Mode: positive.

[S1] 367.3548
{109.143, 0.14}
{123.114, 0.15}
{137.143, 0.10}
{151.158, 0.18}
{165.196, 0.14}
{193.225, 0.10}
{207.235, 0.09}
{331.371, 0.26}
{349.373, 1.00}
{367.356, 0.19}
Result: Ion formula C24H47O2+; adduct and structure open. This scan alone may not settle the call. Some main peaks are unassigned, so the spectrum may be mixed. Retention 1676 s.

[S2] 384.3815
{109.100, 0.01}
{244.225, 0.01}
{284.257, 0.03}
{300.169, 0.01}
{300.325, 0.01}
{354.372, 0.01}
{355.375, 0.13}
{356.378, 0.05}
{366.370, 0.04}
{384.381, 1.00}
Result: Ion formula probably C24H50NO2+. Retention 1699 s.

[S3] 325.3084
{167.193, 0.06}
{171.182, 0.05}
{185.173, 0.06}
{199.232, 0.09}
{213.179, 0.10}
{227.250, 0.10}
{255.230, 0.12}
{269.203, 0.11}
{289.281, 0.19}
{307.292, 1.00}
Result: Ion formula C21H41O2+; adduct and structure open. This scan alone may not settle the call. Some main peaks are unassigned, so the spectrum may be mixed. Retention 1755 s.

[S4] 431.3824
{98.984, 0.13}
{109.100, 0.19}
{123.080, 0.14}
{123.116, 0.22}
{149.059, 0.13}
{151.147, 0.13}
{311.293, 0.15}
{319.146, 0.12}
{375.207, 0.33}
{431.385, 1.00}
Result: By mass alone: 151.147 C11H19+, 123.116 C9H15+, 123.080 C8H11O+, 109.100 C8H13+. Retention 1727 s.

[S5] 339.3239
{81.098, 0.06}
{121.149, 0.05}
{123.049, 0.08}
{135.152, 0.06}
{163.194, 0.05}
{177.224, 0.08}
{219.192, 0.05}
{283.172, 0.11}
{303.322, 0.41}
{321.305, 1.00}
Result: Ion formula C22H43O2+; adduct and structure open. This scan alone may not settle the call. Some main peaks are unassigned, so the spectrum may be mixed. Retention 1760 s.

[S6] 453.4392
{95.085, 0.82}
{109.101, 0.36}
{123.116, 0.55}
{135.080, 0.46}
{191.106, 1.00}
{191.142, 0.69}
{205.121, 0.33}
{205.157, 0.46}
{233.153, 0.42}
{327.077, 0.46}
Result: Ion C28H57N2O2+, likely [M+H]+ of C28H56N2O2; structure open. This scan alone may not settle the call. Retention 1774 s.
Annotated peaks: 205.157 C14H21O+ | 191.142 C13H19O+ | 135.080 C9H11O+ | 123.116 C9H15+ | 109.101 C8H13+ | 95.085 C7H11+

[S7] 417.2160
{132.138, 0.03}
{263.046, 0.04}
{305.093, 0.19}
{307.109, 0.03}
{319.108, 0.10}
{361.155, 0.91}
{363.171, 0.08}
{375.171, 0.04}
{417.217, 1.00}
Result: Ranked ion formulas (unconfirmed): C24H34O4P+, score 0.52. Top candidate: [M+H]+ of C24H33O4P. Assuming C24H34O4P+: fragments: 375.171 C21H28O4P+, 363.171 C20H28O4P+, 361.155 C20H26O4P+, 319.108 C17H20O4P+, 305.093 C16H18O4P+, 263.046 C13H12O4P+. Neutral losses: C4H8 to 361.155. Retention 1766 s.

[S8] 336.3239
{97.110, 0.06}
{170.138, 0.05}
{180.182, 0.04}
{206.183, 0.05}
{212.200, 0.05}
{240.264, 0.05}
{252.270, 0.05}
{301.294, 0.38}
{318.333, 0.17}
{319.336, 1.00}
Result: Ion formula C22H42NO+; adduct and structure open. This scan alone may not settle the call. Some main peaks are unassigned, so the spectrum may be mixed. Retention 1780 s.

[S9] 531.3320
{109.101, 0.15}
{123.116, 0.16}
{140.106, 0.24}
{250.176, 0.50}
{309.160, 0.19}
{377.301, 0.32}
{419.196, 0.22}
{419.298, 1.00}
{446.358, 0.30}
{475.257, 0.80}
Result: By mass alone: 140.106 C8H14NO+, 123.116 C9H15+, 109.101 C8H13+. Retention 1717 s.

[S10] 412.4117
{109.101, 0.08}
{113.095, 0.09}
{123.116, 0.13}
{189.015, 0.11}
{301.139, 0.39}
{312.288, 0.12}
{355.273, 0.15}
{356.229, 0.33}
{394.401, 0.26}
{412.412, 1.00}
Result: Ion formula probably C26H54NO2+. This scan alone may not settle the call. Retention 1813 s.

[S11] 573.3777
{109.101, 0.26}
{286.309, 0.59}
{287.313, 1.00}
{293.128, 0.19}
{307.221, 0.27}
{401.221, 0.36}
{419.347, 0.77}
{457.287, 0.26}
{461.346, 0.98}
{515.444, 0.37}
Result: By mass alone: 109.101 C8H13+. Retention 1805 s.

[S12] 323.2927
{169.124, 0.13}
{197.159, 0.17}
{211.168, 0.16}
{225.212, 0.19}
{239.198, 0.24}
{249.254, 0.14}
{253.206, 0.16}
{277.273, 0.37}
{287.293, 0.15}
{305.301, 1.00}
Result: Ion formula C21H39O2+; adduct and structure open. This scan alone may not settle the call. Some main peaks are unassigned, so the spectrum may be mixed. Retention 1735 s.

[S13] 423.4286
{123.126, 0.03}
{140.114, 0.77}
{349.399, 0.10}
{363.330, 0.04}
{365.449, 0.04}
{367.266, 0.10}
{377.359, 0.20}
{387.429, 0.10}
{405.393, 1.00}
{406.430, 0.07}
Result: Ion formula probably C27H55N2O+. Retention 1708 s.

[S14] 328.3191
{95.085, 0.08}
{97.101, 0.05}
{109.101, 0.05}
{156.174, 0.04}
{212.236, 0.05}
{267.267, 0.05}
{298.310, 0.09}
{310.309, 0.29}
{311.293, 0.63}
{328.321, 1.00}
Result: Tentatively NAE 18:0, CCCCCCCCCCCCCCCCCC(=O)NCCO or a related isomer (C20H41NO2, [M+H]+). Class: Organonitrogen compounds. Retention 1708 s.
Annotated peaks: 328.321 C20H42NO2+ precursor | 311.293 C20H39O2+ (NH3 lost) | 310.309 C20H40NO+ (H2O lost) | 298.310 C19H40NO+ (CH2O lost) | 267.267 C18H35O+ (C2H7NO lost) | 212.236 C14H30N+ | 156.174 C10H22N+ | 109.101 C8H13+ | 97.101 C7H13+ | 95.085 C7H11+
Chance of each structure for C20H41NO2 [M+H]+: NAE 18:0, CCCCCCCCCCCCCCCCCC(=O)NCCO, p=0.69 | not listed, p=0.31

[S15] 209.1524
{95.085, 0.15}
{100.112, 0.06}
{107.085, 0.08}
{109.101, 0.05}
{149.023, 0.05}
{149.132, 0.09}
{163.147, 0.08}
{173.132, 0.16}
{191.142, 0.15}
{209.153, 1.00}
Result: Ion C13H21O2+, likely [M+H]+ of C13H20O2; structure open. Retention 1726 s.
Annotated peaks: 209.153 C13H21O2+ precursor | 191.142 C13H19O+ (H2O lost) | 173.132 C13H17+ (2 H2O lost) | 163.147 C12H19+ (CH2O2 lost) | 149.132 C11H17+ (C2H4O2 lost) | 109.101 C8H13+ | 107.085 C8H11+ | 95.085 C7H11+

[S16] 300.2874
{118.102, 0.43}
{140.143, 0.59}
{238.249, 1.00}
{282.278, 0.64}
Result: Ion C18H38NO2+, likely [M+H]+ of C18H37NO2; structure open. Retention 1737 s.

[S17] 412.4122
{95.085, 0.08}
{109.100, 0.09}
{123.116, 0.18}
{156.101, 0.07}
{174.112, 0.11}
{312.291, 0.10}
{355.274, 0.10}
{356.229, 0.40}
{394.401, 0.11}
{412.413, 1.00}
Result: Ion formula probably C26H54NO2+. This scan alone may not settle the call. Retention 1751 s.

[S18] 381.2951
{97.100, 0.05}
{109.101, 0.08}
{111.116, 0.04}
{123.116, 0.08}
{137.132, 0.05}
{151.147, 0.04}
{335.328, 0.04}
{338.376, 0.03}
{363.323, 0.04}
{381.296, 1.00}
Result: Ion formula probably C21H42NaO4+. Retention 1804 s.
Annotated peaks: 381.296 C21H42NaO4+ precursor | 151.147 C11H19+ | 137.132 C10H17+ | 123.116 C9H15+ | 111.116 C8H15+ | 109.101 C8H13+ | 97.100 C7H13+

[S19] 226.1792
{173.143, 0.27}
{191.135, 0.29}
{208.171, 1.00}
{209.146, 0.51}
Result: Ion formula C13H24NO2+; adduct and structure open. This scan alone may not settle the call. Retention 1698 s.

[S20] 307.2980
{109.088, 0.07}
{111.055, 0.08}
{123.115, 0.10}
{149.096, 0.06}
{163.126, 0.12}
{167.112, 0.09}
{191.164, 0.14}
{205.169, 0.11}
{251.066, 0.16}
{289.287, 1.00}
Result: Ion formula probably C21H39O+. Retention 1773 s.
Annotated peaks: 289.287 C21H37+ (H2O lost)
Chance of each structure for C21H38O [M+H]+: 2-[(Z)-pent-2-enyl]-3-[(Z)-tetradec-2-enyl]oxirane, CCC=CCC1OC1CC=CCCCCCCCCCCC, p=0.05 | henicos-4-en-1-yn-3-ol, C#CC(O)C=CCCCCCCCCCCCCCCCC, p=0.03 | CC1CCC(CC2CCC(CC3CCC(O)CC3)CC2)CC1, p=0.03 | not listed, p=0.89

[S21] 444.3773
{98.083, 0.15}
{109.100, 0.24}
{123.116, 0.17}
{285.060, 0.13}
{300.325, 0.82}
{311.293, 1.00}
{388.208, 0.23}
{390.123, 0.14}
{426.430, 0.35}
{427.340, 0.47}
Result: Ranked ion formulas (unconfirmed): C24H50N3O4+, score 0.32. By mass alone: 123.116 C9H15+, 109.100 C8H13+. Retention 1682 s.

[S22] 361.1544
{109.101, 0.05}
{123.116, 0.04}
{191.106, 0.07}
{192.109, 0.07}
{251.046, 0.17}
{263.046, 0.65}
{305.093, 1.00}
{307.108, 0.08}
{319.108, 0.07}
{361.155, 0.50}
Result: Ranked ion formulas (unconfirmed): C20H26O4P+, score 0.69; C21H26ClO3+, score 0.21. Top candidate: [M+H]+ of C20H25O4P. Assuming C20H26O4P+: assigned ions: 319.108 C17H20O4P+, 307.108 C16H20O4P+, 305.093 C16H18O4P+, 263.046 C13H12O4P+, 251.046 C12H12O4P+, 123.116 C9H15+, 109.101 C8H13+. Neutral losses: C4H8 to 305.093. Retention 1793 s.

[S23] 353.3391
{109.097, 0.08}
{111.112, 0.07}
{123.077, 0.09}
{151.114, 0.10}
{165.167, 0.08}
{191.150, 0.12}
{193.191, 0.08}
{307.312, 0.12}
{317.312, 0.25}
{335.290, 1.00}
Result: Ion formula C23H45O2+; adduct and structure open. This scan alone may not settle the call. Some main peaks are unassigned, so the spectrum may be mixed. Retention 1688 s.

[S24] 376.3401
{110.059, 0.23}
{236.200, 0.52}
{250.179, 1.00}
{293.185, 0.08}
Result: Ion formula probably C21H46NO4+. Another ion of the same compound would help confirm this. Retention 1690 s.

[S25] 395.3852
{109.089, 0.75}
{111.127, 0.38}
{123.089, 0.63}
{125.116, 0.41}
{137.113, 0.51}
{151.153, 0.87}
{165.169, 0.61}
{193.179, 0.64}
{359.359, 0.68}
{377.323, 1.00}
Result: Ion formula C26H51O2+; adduct and structure open. This scan alone may not settle the call. Some main peaks are unassigned, so the spectrum may be mixed. Retention 1723 s.

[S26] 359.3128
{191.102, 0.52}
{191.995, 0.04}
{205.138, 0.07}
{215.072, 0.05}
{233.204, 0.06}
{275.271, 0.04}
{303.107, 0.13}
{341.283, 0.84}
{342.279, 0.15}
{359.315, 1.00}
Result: Ion formula probably C21H43O4+. Another ion of the same compound would help confirm this. Retention 1758 s.

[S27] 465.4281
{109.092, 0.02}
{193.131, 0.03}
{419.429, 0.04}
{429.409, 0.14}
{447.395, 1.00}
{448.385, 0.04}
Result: Ion formula C30H57O3+; adduct and structure open. This scan alone may not settle the call. Some main peaks are unassigned, so the spectrum may be mixed. Retention 1776 s.

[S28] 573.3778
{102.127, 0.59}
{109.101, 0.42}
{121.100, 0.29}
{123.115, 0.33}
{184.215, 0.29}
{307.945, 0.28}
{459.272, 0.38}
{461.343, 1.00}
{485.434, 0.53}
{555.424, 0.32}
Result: By mass alone: 121.100 C9H13+, 109.101 C8H13+, 102.127 C6H16N+. Retention 1743 s.

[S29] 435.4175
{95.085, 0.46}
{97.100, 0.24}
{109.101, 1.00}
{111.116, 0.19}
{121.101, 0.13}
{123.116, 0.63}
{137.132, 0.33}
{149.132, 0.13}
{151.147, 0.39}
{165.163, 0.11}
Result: Ion formula probably C29H55O2+. This scan alone may not settle the call. Retention 1706 s.
Annotated peaks: 165.163 C12H21+ | 151.147 C11H19+ | 149.132 C11H17+ | 137.132 C10H17+ | 123.116 C9H15+ | 121.101 C9H13+ | 111.116 C8H15+ | 109.101 C8H13+ | 97.100 C7H13+ | 95.085 C7H11+

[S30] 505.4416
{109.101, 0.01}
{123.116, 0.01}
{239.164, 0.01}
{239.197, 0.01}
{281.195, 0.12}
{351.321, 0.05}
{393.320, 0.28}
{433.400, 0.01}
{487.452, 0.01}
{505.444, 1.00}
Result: Ranked ion formulas (unconfirmed): C29H61O6+, score 0.33. Retention 1768 s.

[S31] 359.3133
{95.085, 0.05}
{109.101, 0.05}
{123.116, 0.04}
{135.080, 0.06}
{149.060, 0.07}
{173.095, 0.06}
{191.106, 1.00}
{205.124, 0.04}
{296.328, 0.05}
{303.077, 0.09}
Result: Ion formula C21H43O4+; adduct and structure open. This scan alone may not settle the call. Retention 1689 s.

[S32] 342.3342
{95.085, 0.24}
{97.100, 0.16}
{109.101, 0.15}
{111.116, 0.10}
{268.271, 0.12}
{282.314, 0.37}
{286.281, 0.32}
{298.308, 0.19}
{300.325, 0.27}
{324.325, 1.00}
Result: Ion C21H44NO2+, likely [M+H]+ of C21H43NO2; structure open. Retention 1715 s.
Annotated peaks: 324.325 C21H42NO+ (H2O lost) | 300.325 C19H42NO+ (C2H2O lost) | 298.308 C19H40NO+ (C2H4O lost) | 282.314 C19H40N+ (C2H4O2 lost) | 111.116 C8H15+ | 109.101 C8H13+ | 97.100 C7H13+ | 95.085 C7H11+

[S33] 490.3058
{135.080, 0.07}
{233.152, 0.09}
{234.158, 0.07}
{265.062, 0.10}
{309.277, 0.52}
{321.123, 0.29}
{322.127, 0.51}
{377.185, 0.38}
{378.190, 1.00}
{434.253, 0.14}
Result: By mass alone: 135.080 C9H11O+. Retention 1785 s.

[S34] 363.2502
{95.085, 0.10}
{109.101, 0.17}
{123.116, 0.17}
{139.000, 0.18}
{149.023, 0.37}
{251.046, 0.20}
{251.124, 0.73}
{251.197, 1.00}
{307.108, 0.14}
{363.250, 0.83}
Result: Ion formula probably C22H35O4+. This spectrum alone may not be enough to confirm it. Retention 1672 s.

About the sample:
Species: Homo sapiens
MS platform: LTQ Orbitrap Velos
Material: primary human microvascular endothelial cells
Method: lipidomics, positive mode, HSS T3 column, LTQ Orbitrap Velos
Treatment: icMERS-CoV infection
Extract: MPLEx chloroform phase (lipids)
Time: 48 h
Study: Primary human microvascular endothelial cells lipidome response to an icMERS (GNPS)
Tags: omics, lipidomics, MERS-CoV
MassIVE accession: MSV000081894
